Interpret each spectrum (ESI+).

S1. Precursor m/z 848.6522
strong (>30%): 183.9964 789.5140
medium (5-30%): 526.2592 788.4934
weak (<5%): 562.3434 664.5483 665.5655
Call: Tentative composition C50H91NO7P+. This scan alone may not settle the call. Observed at 22.7 min.

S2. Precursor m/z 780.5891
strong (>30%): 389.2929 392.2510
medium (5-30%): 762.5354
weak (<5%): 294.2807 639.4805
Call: Tentative composition C45H83NO7P+. Observed at 22.7 min.
Peaks: 389.2929 = C24H39NO3+•

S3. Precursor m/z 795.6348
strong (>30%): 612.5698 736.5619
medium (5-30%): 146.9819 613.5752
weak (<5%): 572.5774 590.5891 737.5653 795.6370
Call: Likely formula C44H89N2O6P ([M+Na]+, ion C44H89N2NaO6P+). Likely class: Sphingolipids. Observed at 22.7 min.
Peaks: 146.9819 = C2H5NaO4P+; 736.5619 = C41H80NNaO6P+ (C3H9N lost); 795.6370 = C44H89N2NaO6P+ precursor

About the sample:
Organism or sample type: Homo sapiens
Acquired on: LTQ Velos ETD
Run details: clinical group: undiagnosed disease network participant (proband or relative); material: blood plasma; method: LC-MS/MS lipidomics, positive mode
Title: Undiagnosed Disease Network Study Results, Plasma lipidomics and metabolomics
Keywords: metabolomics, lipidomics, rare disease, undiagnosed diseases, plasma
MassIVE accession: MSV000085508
